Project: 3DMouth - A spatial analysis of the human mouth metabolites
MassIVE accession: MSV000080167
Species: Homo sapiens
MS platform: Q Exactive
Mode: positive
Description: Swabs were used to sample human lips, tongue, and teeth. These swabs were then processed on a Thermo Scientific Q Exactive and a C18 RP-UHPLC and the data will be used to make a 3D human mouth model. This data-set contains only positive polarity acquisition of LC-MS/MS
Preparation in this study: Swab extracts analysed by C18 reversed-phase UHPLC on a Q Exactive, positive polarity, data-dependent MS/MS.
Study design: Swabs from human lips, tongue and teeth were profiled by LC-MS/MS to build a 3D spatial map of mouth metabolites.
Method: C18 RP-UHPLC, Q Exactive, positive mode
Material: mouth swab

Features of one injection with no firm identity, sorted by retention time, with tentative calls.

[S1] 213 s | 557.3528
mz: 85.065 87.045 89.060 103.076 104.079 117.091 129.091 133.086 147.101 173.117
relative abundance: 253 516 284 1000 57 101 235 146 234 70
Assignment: [M+H]+ of C26H52O12; best candidate, uncertain: C=CCOCCOCCOCCOCCOCCOCCOCCOCCOCCOCCOCCOC. Class: Organooxygen compounds.
Candidates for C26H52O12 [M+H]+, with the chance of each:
C=CCOCCOCCOCCOCCOCCOCCOCCOCCOCCOCCOCCOC: 0.61
COCCOCCOCCOCCOCCOCCOCCOCCOCCOCCOC1CCCCO1: 0.06
C=COCCCOCCOCCOCCOCCOCCOCCOCCOCCOCCOCCOC: 0.03
none of these: 0.30
Peak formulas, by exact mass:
173.117: C9H17O3+
147.101: C7H15O3+
129.091: C7H13O2+
117.091: C6H13O2+
103.076: C5H11O2+
89.060: C4H9O2+
87.045: C4H7O2+
85.065: C5H9O+

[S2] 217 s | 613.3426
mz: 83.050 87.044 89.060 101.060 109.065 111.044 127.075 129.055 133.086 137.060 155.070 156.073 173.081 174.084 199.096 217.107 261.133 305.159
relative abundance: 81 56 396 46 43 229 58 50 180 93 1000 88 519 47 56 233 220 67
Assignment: Ion formula probably C28H53O14+.
Peak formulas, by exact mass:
305.159: C14H25O7+
261.133: C12H21O6+
217.107: C10H17O5+
199.096: C10H15O4+
173.081: C8H13O4+
137.060: C8H9O2+
129.055: C6H9O3+
127.075: C7H11O2+
111.044: C6H7O2+
109.065: C7H9O+
101.060: C5H9O2+
89.060: C4H9O2+
87.044: C4H7O2+
83.050: C5H7O+

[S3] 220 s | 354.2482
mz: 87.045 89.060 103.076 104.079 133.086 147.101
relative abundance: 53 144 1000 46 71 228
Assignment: Likely formula C16H32O7 ([M+NH4]+, ion C16H36NO7+). Class: Organooxygen compounds.
Peak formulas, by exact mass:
147.101: C7H15O3+
103.076: C5H11O2+
89.060: C4H9O2+
87.045: C4H7O2+

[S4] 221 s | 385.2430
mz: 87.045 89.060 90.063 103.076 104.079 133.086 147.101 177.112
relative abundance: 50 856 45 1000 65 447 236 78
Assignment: [M+H]+ of C17H36O9; best candidate, uncertain: COCCOCCOCCOCCOCCOCCOCCOCCO. Class: Organooxygen compounds.
Candidates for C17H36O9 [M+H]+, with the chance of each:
COCCOCCOCCOCCOCCOCCOCCOCCO: 0.53
none of these: 0.47
Peak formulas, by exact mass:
177.112: C8H17O4+
147.101: C7H15O3+
103.076: C5H11O2+
89.060: C4H9O2+
87.045: C4H7O2+

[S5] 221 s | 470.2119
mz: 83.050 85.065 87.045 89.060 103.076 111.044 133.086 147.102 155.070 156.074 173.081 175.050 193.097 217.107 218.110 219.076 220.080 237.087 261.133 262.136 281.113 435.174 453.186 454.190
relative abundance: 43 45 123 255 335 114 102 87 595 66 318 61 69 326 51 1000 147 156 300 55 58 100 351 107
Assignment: Ranked ion formulas (unconfirmed): C19H33N3NaO9+, score 0.16. Losses from the precursor: NH3 to 453.186, H2O + NH3 to 435.174. Low-mass fragments fit 89.060 C4H9O2+, 87.045 C4H7O2+. Often a marker: 89.060 (polyethylene glycol unit); isomers are possible.

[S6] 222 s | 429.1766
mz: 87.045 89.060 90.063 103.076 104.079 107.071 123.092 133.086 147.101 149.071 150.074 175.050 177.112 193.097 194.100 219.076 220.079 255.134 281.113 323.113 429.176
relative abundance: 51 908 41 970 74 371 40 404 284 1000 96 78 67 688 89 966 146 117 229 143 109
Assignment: Ion formula probably C21H25N4O6+.
Candidates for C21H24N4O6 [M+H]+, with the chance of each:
Cc1ccc(NC(=O)Nc2ccc(C)c(NC(=O)OCCOCCO)c2)cc1N=C=O (in silico): 0.14
none of these: 0.86
Peak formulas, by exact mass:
429.176: C21H25N4O6+ precursor
323.113: C17H15N4O3+
281.113: C13H17N2O5+
255.134: C12H19N2O4+
219.076: C11H11N2O3+
193.097: C10H13N2O2+
175.050: C9H7N2O2+
149.071: C8H9N2O+
147.101: C7H15O3+
123.092: C7H11N2+
107.071: C4H11O3+
103.076: C5H11O2+
87.045: C4H7O2+

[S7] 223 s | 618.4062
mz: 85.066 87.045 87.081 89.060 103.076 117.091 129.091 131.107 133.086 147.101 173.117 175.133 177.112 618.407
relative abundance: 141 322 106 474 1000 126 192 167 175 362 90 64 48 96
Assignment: [M+NH4]+ of C28H56O13; best candidate, uncertain: C=CCOCCOCCOCCOCCOCCOCCOCCOCCOCCOCCOCCOCCOC. Class: Organooxygen compounds.
Candidates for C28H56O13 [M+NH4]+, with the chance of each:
C=CCOCCOCCOCCOCCOCCOCCOCCOCCOCCOCCOCCOCCOC: 0.57
COCCOCCOCCOCCOCCOCCOCCOCCOCCOCCOCCOC1CCCCO1: 0.05
C=COCCCOCCOCCOCCOCCOCCOCCOCCOCCOCCOCCOCCOC: 0.03
none of these: 0.35
Peak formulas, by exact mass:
618.407: C28H60NO13+ precursor
177.112: C8H17O4+
175.133: C9H19O3+
173.117: C9H17O3+
147.101: C7H15O3+
131.107: C7H15O2+
129.091: C7H13O2+
117.091: C6H13O2+
103.076: C5H11O2+
89.060: C4H9O2+
87.081: C5H11O+
87.045: C4H7O2+
85.066: C5H9O+

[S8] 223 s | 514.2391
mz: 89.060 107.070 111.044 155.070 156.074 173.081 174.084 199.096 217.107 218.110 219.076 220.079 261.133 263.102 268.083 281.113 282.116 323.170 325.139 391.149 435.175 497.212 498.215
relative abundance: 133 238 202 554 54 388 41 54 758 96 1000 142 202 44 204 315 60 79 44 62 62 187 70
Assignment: Ion formula probably C23H36N3O10+.
Peak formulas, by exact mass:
497.212: C23H33N2O10+ (NH3 lost)
435.175: C21H27N2O8+ (C2H9NO2 lost)
325.139: C15H21N2O6+
323.170: C14H27O8+
281.113: C13H17N2O5+
268.083: C12H14NO6+
263.102: C13H15N2O4+
261.133: C12H21O6+
219.076: C11H11N2O3+
217.107: C10H17O5+
199.096: C10H15O4+
173.081: C8H13O4+
111.044: C6H7O2+
107.070: C4H11O3+
89.060: C4H9O2+

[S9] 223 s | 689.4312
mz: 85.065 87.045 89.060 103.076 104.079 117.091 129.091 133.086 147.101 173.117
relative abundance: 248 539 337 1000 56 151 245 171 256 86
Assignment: Ion formula probably C32H65O15+.
Peak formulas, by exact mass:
173.117: C9H17O3+
147.101: C7H15O3+
129.091: C7H13O2+
117.091: C6H13O2+
103.076: C5H11O2+
89.060: C4H9O2+
87.045: C4H7O2+
85.065: C5H9O+

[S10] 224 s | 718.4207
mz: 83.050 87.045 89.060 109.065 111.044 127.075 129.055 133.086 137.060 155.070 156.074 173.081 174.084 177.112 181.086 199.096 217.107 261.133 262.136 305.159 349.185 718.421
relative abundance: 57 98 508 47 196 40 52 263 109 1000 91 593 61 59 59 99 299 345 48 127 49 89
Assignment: Likely formula C32H60O16 ([M+NH4]+, ion C32H64NO16+).
Peak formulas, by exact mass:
718.421: C32H64NO16+ precursor
349.185: C16H29O8+
305.159: C14H25O7+
261.133: C12H21O6+
217.107: C10H17O5+
199.096: C10H15O4+
181.086: C10H13O3+
177.112: C8H17O4+
173.081: C8H13O4+
137.060: C8H9O2+
129.055: C6H9O3+
127.075: C7H11O2+
111.044: C6H7O2+
109.065: C7H9O+
89.060: C4H9O2+
87.045: C4H7O2+
83.050: C5H7O+

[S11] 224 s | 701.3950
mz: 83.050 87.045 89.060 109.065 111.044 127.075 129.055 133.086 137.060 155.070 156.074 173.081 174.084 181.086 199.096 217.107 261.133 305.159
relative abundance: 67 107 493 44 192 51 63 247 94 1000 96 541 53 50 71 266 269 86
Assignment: Ion formula probably C32H61O16+.
Peak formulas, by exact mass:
305.159: C14H25O7+
261.133: C12H21O6+
217.107: C10H17O5+
199.096: C10H15O4+
181.086: C10H13O3+
173.081: C8H13O4+
137.060: C8H9O2+
129.055: C6H9O3+
127.075: C7H11O2+
111.044: C6H7O2+
109.065: C7H9O+
89.060: C4H9O2+
87.045: C4H7O2+
83.050: C5H7O+

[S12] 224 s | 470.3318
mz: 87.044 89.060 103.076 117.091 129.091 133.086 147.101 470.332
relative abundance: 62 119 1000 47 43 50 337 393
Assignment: Ion formula probably C22H48NO9+. This ion alone may not settle the call.
Peak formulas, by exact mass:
470.332: C22H48NO9+ precursor
147.101: C7H15O3+
129.091: C7H13O2+
117.091: C6H13O2+
103.076: C5H11O2+
89.060: C4H9O2+
87.044: C4H7O2+

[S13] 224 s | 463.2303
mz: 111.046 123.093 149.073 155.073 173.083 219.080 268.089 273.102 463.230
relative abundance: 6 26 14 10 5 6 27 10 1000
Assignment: Ion formula probably C20H40KO9+. This ion alone may not settle the call.

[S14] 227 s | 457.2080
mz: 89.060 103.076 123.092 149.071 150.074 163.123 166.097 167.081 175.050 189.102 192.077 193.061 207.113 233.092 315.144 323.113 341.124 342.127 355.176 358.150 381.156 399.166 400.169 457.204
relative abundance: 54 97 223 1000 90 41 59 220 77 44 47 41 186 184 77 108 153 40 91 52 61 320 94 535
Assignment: Ion formula probably C20H34NaO10+. This ion alone may not settle the call.

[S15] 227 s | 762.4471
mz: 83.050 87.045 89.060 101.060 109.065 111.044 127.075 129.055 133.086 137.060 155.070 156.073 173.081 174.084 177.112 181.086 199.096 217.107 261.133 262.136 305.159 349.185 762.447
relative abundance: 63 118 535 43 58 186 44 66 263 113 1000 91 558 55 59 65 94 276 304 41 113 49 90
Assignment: Low-mass fragments fit 89.060 C4H9O2+, 87.045 C4H7O2+. Often a marker: 89.060 (polyethylene glycol unit); isomers are possible.

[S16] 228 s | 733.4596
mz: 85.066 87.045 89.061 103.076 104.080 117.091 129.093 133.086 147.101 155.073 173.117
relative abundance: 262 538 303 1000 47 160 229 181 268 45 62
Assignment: Ion formula probably C34H69O16+.
Candidates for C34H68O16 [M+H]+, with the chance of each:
C=CCOCCOCCOCCOCCOCCOCCOCCOCCOCCOCCOCCOCCOCCOCCOCCOC: 0.31
COCCOCCOCCOCCOCCOCCOCCOCCOCCOCCOCCOCCOCCOCCOC1CCCCO1 (in silico): 0.03
none of these: 0.66
Peak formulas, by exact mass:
173.117: C9H17O3+
147.101: C7H15O3+
117.091: C6H13O2+
103.076: C5H11O2+
89.061: C4H9O2+
87.045: C4H7O2+
85.066: C5H9O+

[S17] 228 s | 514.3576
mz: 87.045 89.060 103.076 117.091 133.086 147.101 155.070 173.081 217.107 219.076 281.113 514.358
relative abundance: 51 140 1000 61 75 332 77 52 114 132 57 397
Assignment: Low-mass fragments fit 89.060 C4H9O2+, 87.045 C4H7O2+.

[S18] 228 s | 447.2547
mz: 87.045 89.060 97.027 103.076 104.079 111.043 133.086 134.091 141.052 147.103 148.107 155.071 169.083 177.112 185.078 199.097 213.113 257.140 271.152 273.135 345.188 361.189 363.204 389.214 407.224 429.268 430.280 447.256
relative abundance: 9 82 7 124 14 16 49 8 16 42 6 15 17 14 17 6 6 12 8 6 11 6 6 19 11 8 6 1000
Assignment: Likely formula C20H40O9 ([M+Na]+, ion C20H40NaO9+).
Peak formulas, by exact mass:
447.256: C20H40NaO9+ precursor
407.224: C17H36NaO9+ (C3H4 lost)
389.214: C17H34NaO8+ (C3H6O lost)
363.204: C17H31O8+ (C3H9NaO lost)
345.188: C15H30NaO7+
271.152: C12H24NaO5+
213.113: C11H17O4+
199.097: C10H15O4+
185.078: C7H14NaO4+
177.112: C8H17O4+
169.083: C7H14NaO3+
141.052: C5H10NaO3+
111.043: C6H7O2+
103.076: C5H11O2+
89.060: C4H9O2+
87.045: C4H7O2+

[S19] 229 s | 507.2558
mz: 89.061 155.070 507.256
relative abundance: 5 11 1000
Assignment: Likely formula C22H44O10 ([M+K]+, ion C22H44KO10+). This ion alone may not settle the call.
Peak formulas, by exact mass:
507.256: C22H44KO10+ precursor
89.061: C4H9O2+
